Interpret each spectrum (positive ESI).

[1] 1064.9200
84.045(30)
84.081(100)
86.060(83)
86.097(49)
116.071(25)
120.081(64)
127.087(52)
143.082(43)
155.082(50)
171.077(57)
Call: Low-mass fragments fit 171.077 C7H11N2O3+, 155.082 C7H11N2O2+, 143.082 C6H11N2O2+, 127.087 C6H11N2O+, 120.081 C8H10N+, 116.071 C5H10NO2+, 86.097 C5H12N+, 86.060 C4H8NO+, 84.081 C5H10N+, 84.045 C4H6NO+. Possible markers: 120.081 (phenylalanine immonium), 86.097 (leucine or isoleucine immonium), 84.081 (lysine or pipecolate immonium). Eluted at 417 s.

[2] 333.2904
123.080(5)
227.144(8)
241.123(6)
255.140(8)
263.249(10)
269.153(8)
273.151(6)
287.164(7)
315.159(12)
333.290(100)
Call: Unknown. Eluted at 412 s.

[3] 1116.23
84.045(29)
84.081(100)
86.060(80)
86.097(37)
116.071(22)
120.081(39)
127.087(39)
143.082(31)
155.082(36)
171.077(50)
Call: Low-mass fragments fit 171.077 C7H11N2O3+, 155.082 C7H11N2O2+, 143.082 C6H11N2O2+, 127.087 C6H11N2O+, 120.081 C8H10N+, 116.071 C5H10NO2+, 86.097 C5H12N+, 86.060 C4H8NO+, 84.081 C5H10N+, 84.045 C4H6NO+. Possible markers: 120.081 (phenylalanine immonium), 86.097 (leucine or isoleucine immonium), 84.081 (lysine or pipecolate immonium). Eluted at 419 s.

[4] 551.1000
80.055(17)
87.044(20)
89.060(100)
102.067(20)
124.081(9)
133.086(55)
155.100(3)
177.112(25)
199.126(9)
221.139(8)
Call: Low-mass fragments fit 133.086 C6H13O3+, 89.060 C4H9O2+, 87.044 C4H7O2+. Possible markers: 133.086 (polyethylene glycol unit), 89.060 (polyethylene glycol unit). Eluted at 408 s.

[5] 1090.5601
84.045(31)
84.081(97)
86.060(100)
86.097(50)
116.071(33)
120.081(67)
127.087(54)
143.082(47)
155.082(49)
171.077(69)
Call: Low-mass fragments fit 171.077 C7H11N2O3+, 155.082 C7H11N2O2+, 143.082 C6H11N2O2+, 127.087 C6H11N2O+, 120.081 C8H10N+, 116.071 C5H10NO2+, 86.097 C5H12N+, 86.060 C4H8NO+, 84.081 C5H10N+, 84.045 C4H6NO+. Possible markers: 120.081 (phenylalanine immonium), 86.097 (leucine or isoleucine immonium), 84.081 (lysine or pipecolate immonium). Eluted at 422 s.

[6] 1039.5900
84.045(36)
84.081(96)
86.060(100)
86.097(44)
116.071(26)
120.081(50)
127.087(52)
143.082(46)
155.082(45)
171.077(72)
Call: Low-mass fragments fit 171.077 C7H11N2O3+, 155.082 C7H11N2O2+, 143.082 C6H11N2O2+, 127.087 C6H11N2O+, 120.081 C8H10N+, 116.071 C5H10NO2+, 86.097 C5H12N+, 86.060 C4H8NO+, 84.081 C5H10N+, 84.045 C4H6NO+. Possible markers: 120.081 (phenylalanine immonium), 86.097 (leucine or isoleucine immonium), 84.081 (lysine or pipecolate immonium). Eluted at 416 s.

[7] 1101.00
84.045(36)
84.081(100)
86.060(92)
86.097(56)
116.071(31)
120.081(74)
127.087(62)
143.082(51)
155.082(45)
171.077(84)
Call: Low-mass fragments fit 171.077 C7H11N2O3+, 155.082 C7H11N2O2+, 143.082 C6H11N2O2+, 127.087 C6H11N2O+, 120.081 C8H10N+, 116.071 C5H10NO2+, 86.097 C5H12N+, 86.060 C4H8NO+, 84.081 C5H10N+, 84.045 C4H6NO+. Possible markers: 120.081 (phenylalanine immonium), 86.097 (leucine or isoleucine immonium), 84.081 (lysine or pipecolate immonium). Eluted at 422 s.

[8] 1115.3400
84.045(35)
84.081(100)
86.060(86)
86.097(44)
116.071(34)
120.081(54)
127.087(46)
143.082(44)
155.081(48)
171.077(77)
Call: Low-mass fragments fit 171.077 C7H11N2O3+, 143.082 C6H11N2O2+, 127.087 C6H11N2O+, 120.081 C8H10N+, 116.071 C5H10NO2+, 86.097 C5H12N+, 86.060 C4H8NO+, 84.081 C5H10N+, 84.045 C4H6NO+. Possible markers: 120.081 (phenylalanine immonium), 86.097 (leucine or isoleucine immonium), 84.081 (lysine or pipecolate immonium). Eluted at 419 s.

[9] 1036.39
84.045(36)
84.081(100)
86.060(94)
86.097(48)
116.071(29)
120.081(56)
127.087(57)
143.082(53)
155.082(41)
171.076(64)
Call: Low-mass fragments fit 171.076 C7H11N2O3+, 155.082 C7H11N2O2+, 143.082 C6H11N2O2+, 127.087 C6H11N2O+, 120.081 C8H10N+, 116.071 C5H10NO2+, 86.097 C5H12N+, 86.060 C4H8NO+, 84.081 C5H10N+, 84.045 C4H6NO+. Possible markers: 120.081 (phenylalanine immonium), 86.097 (leucine or isoleucine immonium), 84.081 (lysine or pipecolate immonium). Eluted at 423 s.

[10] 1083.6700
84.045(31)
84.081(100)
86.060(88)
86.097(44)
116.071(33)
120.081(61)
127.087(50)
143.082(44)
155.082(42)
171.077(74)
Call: Low-mass fragments fit 171.077 C7H11N2O3+, 155.082 C7H11N2O2+, 143.082 C6H11N2O2+, 127.087 C6H11N2O+, 120.081 C8H10N+, 116.071 C5H10NO2+, 86.097 C5H12N+, 86.060 C4H8NO+, 84.081 C5H10N+, 84.045 C4H6NO+. Possible markers: 120.081 (phenylalanine immonium), 86.097 (leucine or isoleucine immonium), 84.081 (lysine or pipecolate immonium). Eluted at 409 s.

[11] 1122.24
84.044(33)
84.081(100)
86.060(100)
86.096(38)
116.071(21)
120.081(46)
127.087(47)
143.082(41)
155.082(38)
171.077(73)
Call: Low-mass fragments fit 171.077 C7H11N2O3+, 155.082 C7H11N2O2+, 143.082 C6H11N2O2+, 127.087 C6H11N2O+, 120.081 C8H10N+, 116.071 C5H10NO2+, 86.096 C5H12N+, 86.060 C4H8NO+, 84.081 C5H10N+, 84.044 C4H6NO+. Possible markers: 120.081 (phenylalanine immonium), 86.096 (leucine or isoleucine immonium), 84.081 (lysine or pipecolate immonium). Eluted at 424 s.

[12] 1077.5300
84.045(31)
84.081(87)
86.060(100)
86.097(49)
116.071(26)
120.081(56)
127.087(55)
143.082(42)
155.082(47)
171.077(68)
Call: Low-mass fragments fit 171.077 C7H11N2O3+, 155.082 C7H11N2O2+, 143.082 C6H11N2O2+, 127.087 C6H11N2O+, 120.081 C8H10N+, 116.071 C5H10NO2+, 86.097 C5H12N+, 86.060 C4H8NO+, 84.081 C5H10N+, 84.045 C4H6NO+. Possible markers: 120.081 (phenylalanine immonium), 86.097 (leucine or isoleucine immonium), 84.081 (lysine or pipecolate immonium). Eluted at 406 s.

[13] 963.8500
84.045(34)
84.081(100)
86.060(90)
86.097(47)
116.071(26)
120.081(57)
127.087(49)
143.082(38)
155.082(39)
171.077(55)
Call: Low-mass fragments fit 171.077 C7H11N2O3+, 155.082 C7H11N2O2+, 143.082 C6H11N2O2+, 127.087 C6H11N2O+, 120.081 C8H10N+, 116.071 C5H10NO2+, 86.097 C5H12N+, 86.060 C4H8NO+, 84.081 C5H10N+, 84.045 C4H6NO+. Possible markers: 120.081 (phenylalanine immonium), 86.097 (leucine or isoleucine immonium), 84.081 (lysine or pipecolate immonium). Eluted at 424 s.

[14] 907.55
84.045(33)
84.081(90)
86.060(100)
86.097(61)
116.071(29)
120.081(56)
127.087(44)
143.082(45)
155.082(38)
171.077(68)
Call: Low-mass fragments fit 171.077 C7H11N2O3+, 155.082 C7H11N2O2+, 143.082 C6H11N2O2+, 127.087 C6H11N2O+, 120.081 C8H10N+, 116.071 C5H10NO2+, 86.097 C5H12N+, 86.060 C4H8NO+, 84.081 C5H10N+, 84.045 C4H6NO+. Possible markers: 120.081 (phenylalanine immonium), 86.097 (leucine or isoleucine immonium), 84.081 (lysine or pipecolate immonium). Eluted at 407 s.

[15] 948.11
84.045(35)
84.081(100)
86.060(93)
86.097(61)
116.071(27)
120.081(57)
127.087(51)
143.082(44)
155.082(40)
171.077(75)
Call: Low-mass fragments fit 171.077 C7H11N2O3+, 155.082 C7H11N2O2+, 143.082 C6H11N2O2+, 127.087 C6H11N2O+, 120.081 C8H10N+, 116.071 C5H10NO2+, 86.097 C5H12N+, 86.060 C4H8NO+, 84.081 C5H10N+, 84.045 C4H6NO+. Possible markers: 120.081 (phenylalanine immonium), 86.097 (leucine or isoleucine immonium), 84.081 (lysine or pipecolate immonium). Eluted at 422 s.

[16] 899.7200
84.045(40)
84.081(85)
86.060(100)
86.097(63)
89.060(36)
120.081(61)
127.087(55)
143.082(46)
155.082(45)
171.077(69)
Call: Low-mass fragments fit 171.077 C7H11N2O3+, 155.082 C7H11N2O2+, 143.082 C6H11N2O2+, 127.087 C6H11N2O+, 120.081 C8H10N+, 89.060 C4H9O2+, 86.097 C5H12N+, 86.060 C4H8NO+, 84.081 C5H10N+, 84.045 C4H6NO+. Possible markers: 120.081 (phenylalanine immonium), 89.060 (polyethylene glycol unit), 86.097 (leucine or isoleucine immonium). Eluted at 414 s.

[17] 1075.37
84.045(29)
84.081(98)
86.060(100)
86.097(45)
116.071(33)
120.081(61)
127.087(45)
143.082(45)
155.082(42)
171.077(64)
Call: Low-mass fragments fit 171.077 C7H11N2O3+, 155.082 C7H11N2O2+, 143.082 C6H11N2O2+, 127.087 C6H11N2O+, 120.081 C8H10N+, 116.071 C5H10NO2+, 86.097 C5H12N+, 86.060 C4H8NO+, 84.081 C5H10N+, 84.045 C4H6NO+. Possible markers: 120.081 (phenylalanine immonium), 86.097 (leucine or isoleucine immonium), 84.081 (lysine or pipecolate immonium). Eluted at 408 s.

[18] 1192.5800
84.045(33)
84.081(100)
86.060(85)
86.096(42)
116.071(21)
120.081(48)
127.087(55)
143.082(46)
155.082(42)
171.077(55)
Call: Low-mass fragments fit 171.077 C7H11N2O3+, 155.082 C7H11N2O2+, 143.082 C6H11N2O2+, 127.087 C6H11N2O+, 120.081 C8H10N+, 116.071 C5H10NO2+, 86.096 C5H12N+, 86.060 C4H8NO+, 84.081 C5H10N+, 84.045 C4H6NO+. Possible markers: 120.081 (phenylalanine immonium), 86.096 (leucine or isoleucine immonium), 84.081 (lysine or pipecolate immonium). Eluted at 420 s.

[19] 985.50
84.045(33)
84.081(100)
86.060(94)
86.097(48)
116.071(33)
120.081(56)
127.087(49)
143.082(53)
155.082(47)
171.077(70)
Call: Low-mass fragments fit 171.077 C7H11N2O3+, 155.082 C7H11N2O2+, 143.082 C6H11N2O2+, 127.087 C6H11N2O+, 120.081 C8H10N+, 116.071 C5H10NO2+, 86.097 C5H12N+, 86.060 C4H8NO+, 84.081 C5H10N+, 84.045 C4H6NO+. Possible markers: 120.081 (phenylalanine immonium), 86.097 (leucine or isoleucine immonium), 84.081 (lysine or pipecolate immonium). Eluted at 425 s.

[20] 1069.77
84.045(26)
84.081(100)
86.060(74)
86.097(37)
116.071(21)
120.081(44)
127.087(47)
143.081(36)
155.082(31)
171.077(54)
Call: Low-mass fragments fit 171.077 C7H11N2O3+, 155.082 C7H11N2O2+, 143.081 C6H11N2O2+, 127.087 C6H11N2O+, 120.081 C8H10N+, 116.071 C5H10NO2+, 86.097 C5H12N+, 86.060 C4H8NO+, 84.081 C5H10N+, 84.045 C4H6NO+. Possible markers: 120.081 (phenylalanine immonium), 86.097 (leucine or isoleucine immonium), 84.081 (lysine or pipecolate immonium). Eluted at 417 s.

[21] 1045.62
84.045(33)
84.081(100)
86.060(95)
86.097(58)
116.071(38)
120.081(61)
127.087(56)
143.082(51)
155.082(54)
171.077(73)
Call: Low-mass fragments fit 171.077 C7H11N2O3+, 155.082 C7H11N2O2+, 143.082 C6H11N2O2+, 127.087 C6H11N2O+, 120.081 C8H10N+, 116.071 C5H10NO2+, 86.097 C5H12N+, 86.060 C4H8NO+, 84.081 C5H10N+, 84.045 C4H6NO+. Possible markers: 120.081 (phenylalanine immonium), 86.097 (leucine or isoleucine immonium), 84.081 (lysine or pipecolate immonium). Eluted at 420 s.

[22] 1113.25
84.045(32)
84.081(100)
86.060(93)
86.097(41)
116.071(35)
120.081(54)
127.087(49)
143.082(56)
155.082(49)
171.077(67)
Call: Low-mass fragments fit 171.077 C7H11N2O3+, 155.082 C7H11N2O2+, 143.082 C6H11N2O2+, 127.087 C6H11N2O+, 120.081 C8H10N+, 116.071 C5H10NO2+, 86.097 C5H12N+, 86.060 C4H8NO+, 84.081 C5H10N+, 84.045 C4H6NO+. Possible markers: 120.081 (phenylalanine immonium), 86.097 (leucine or isoleucine immonium), 84.081 (lysine or pipecolate immonium). Eluted at 408 s.

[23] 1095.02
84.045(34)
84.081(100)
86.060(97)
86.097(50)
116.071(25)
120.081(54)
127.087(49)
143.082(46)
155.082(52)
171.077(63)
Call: Low-mass fragments fit 171.077 C7H11N2O3+, 155.082 C7H11N2O2+, 143.082 C6H11N2O2+, 127.087 C6H11N2O+, 120.081 C8H10N+, 116.071 C5H10NO2+, 86.097 C5H12N+, 86.060 C4H8NO+, 84.081 C5H10N+, 84.045 C4H6NO+. Possible markers: 120.081 (phenylalanine immonium), 86.097 (leucine or isoleucine immonium), 84.081 (lysine or pipecolate immonium). Eluted at 424 s.

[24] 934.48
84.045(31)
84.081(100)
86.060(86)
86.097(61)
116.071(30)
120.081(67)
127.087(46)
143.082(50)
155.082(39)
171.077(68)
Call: Low-mass fragments fit 171.077 C7H11N2O3+, 155.082 C7H11N2O2+, 143.082 C6H11N2O2+, 127.087 C6H11N2O+, 120.081 C8H10N+, 116.071 C5H10NO2+, 86.097 C5H12N+, 86.060 C4H8NO+, 84.081 C5H10N+, 84.045 C4H6NO+. Possible markers: 120.081 (phenylalanine immonium), 86.097 (leucine or isoleucine immonium), 84.081 (lysine or pipecolate immonium). Eluted at 416 s.

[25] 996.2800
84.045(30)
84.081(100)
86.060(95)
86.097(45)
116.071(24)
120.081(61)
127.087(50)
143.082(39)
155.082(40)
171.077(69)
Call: Low-mass fragments fit 171.077 C7H11N2O3+, 155.082 C7H11N2O2+, 143.082 C6H11N2O2+, 127.087 C6H11N2O+, 120.081 C8H10N+, 116.071 C5H10NO2+, 86.097 C5H12N+, 86.060 C4H8NO+, 84.081 C5H10N+, 84.045 C4H6NO+. Possible markers: 120.081 (phenylalanine immonium), 86.097 (leucine or isoleucine immonium), 84.081 (lysine or pipecolate immonium). Eluted at 419 s.

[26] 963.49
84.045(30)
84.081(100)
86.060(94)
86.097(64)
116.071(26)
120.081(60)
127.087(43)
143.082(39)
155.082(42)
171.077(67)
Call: Low-mass fragments fit 171.077 C7H11N2O3+, 155.082 C7H11N2O2+, 143.082 C6H11N2O2+, 127.087 C6H11N2O+, 120.081 C8H10N+, 116.071 C5H10NO2+, 86.097 C5H12N+, 86.060 C4H8NO+, 84.081 C5H10N+, 84.045 C4H6NO+. Possible markers: 120.081 (phenylalanine immonium), 86.097 (leucine or isoleucine immonium), 84.081 (lysine or pipecolate immonium). Eluted at 408 s.

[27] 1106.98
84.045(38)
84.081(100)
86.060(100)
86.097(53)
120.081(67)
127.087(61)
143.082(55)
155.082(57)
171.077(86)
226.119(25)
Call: Low-mass fragments fit 171.077 C7H11N2O3+, 155.082 C7H11N2O2+, 143.082 C6H11N2O2+, 127.087 C6H11N2O+, 120.081 C8H10N+, 86.097 C5H12N+, 86.060 C4H8NO+, 84.081 C5H10N+, 84.045 C4H6NO+. Possible markers: 120.081 (phenylalanine immonium), 86.097 (leucine or isoleucine immonium), 84.081 (lysine or pipecolate immonium). Eluted at 417 s.

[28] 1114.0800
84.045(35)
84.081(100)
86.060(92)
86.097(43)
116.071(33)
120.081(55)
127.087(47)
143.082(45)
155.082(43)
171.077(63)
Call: Low-mass fragments fit 171.077 C7H11N2O3+, 155.082 C7H11N2O2+, 143.082 C6H11N2O2+, 127.087 C6H11N2O+, 120.081 C8H10N+, 116.071 C5H10NO2+, 86.097 C5H12N+, 86.060 C4H8NO+, 84.081 C5H10N+, 84.045 C4H6NO+. Possible markers: 120.081 (phenylalanine immonium), 86.097 (leucine or isoleucine immonium), 84.081 (lysine or pipecolate immonium). Eluted at 418 s.

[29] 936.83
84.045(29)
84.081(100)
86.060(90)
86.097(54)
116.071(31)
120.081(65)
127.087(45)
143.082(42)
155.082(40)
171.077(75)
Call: Low-mass fragments fit 171.077 C7H11N2O3+, 155.082 C7H11N2O2+, 143.082 C6H11N2O2+, 127.087 C6H11N2O+, 120.081 C8H10N+, 116.071 C5H10NO2+, 86.097 C5H12N+, 86.060 C4H8NO+, 84.081 C5H10N+, 84.045 C4H6NO+. Possible markers: 120.081 (phenylalanine immonium), 86.097 (leucine or isoleucine immonium), 84.081 (lysine or pipecolate immonium). Eluted at 407 s.

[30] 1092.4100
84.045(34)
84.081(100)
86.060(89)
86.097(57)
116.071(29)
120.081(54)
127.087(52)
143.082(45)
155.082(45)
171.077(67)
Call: Low-mass fragments fit 171.077 C7H11N2O3+, 155.082 C7H11N2O2+, 143.082 C6H11N2O2+, 127.087 C6H11N2O+, 120.081 C8H10N+, 116.071 C5H10NO2+, 86.097 C5H12N+, 86.060 C4H8NO+, 84.081 C5H10N+, 84.045 C4H6NO+. Possible markers: 120.081 (phenylalanine immonium), 86.097 (leucine or isoleucine immonium), 84.081 (lysine or pipecolate immonium). Eluted at 423 s.

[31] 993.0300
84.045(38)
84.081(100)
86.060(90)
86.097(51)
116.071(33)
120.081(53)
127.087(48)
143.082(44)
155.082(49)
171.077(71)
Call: Low-mass fragments fit 171.077 C7H11N2O3+, 155.082 C7H11N2O2+, 143.082 C6H11N2O2+, 127.087 C6H11N2O+, 120.081 C8H10N+, 116.071 C5H10NO2+, 86.097 C5H12N+, 86.060 C4H8NO+, 84.081 C5H10N+, 84.045 C4H6NO+. Possible markers: 120.081 (phenylalanine immonium), 86.097 (leucine or isoleucine immonium), 84.081 (lysine or pipecolate immonium). Eluted at 421 s.

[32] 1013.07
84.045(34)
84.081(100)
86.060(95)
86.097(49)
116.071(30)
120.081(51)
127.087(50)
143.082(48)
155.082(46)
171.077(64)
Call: Low-mass fragments fit 171.077 C7H11N2O3+, 155.082 C7H11N2O2+, 143.082 C6H11N2O2+, 127.087 C6H11N2O+, 120.081 C8H10N+, 116.071 C5H10NO2+, 86.097 C5H12N+, 86.060 C4H8NO+, 84.081 C5H10N+, 84.045 C4H6NO+. Possible markers: 120.081 (phenylalanine immonium), 86.097 (leucine or isoleucine immonium), 84.081 (lysine or pipecolate immonium). Eluted at 414 s.

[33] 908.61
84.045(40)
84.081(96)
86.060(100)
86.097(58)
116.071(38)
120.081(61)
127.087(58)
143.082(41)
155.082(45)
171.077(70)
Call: Low-mass fragments fit 171.077 C7H11N2O3+, 155.082 C7H11N2O2+, 143.082 C6H11N2O2+, 127.087 C6H11N2O+, 120.081 C8H10N+, 116.071 C5H10NO2+, 86.097 C5H12N+, 86.060 C4H8NO+, 84.081 C5H10N+, 84.045 C4H6NO+. Possible markers: 120.081 (phenylalanine immonium), 86.097 (leucine or isoleucine immonium), 84.081 (lysine or pipecolate immonium). Eluted at 410 s.

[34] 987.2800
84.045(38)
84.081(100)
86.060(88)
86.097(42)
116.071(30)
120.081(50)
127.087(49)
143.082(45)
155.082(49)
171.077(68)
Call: Low-mass fragments fit 171.077 C7H11N2O3+, 155.082 C7H11N2O2+, 143.082 C6H11N2O2+, 127.087 C6H11N2O+, 120.081 C8H10N+, 116.071 C5H10NO2+, 86.097 C5H12N+, 86.060 C4H8NO+, 84.081 C5H10N+, 84.045 C4H6NO+. Possible markers: 120.081 (phenylalanine immonium), 86.097 (leucine or isoleucine immonium), 84.081 (lysine or pipecolate immonium). Eluted at 416 s.

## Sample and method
Source given for the study: environmental samples
Mass spectrometer: Q Exactive
Setting: coral reef, Moorea
Material: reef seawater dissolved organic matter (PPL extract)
Extract: solid-phase extraction (PPL)
Study: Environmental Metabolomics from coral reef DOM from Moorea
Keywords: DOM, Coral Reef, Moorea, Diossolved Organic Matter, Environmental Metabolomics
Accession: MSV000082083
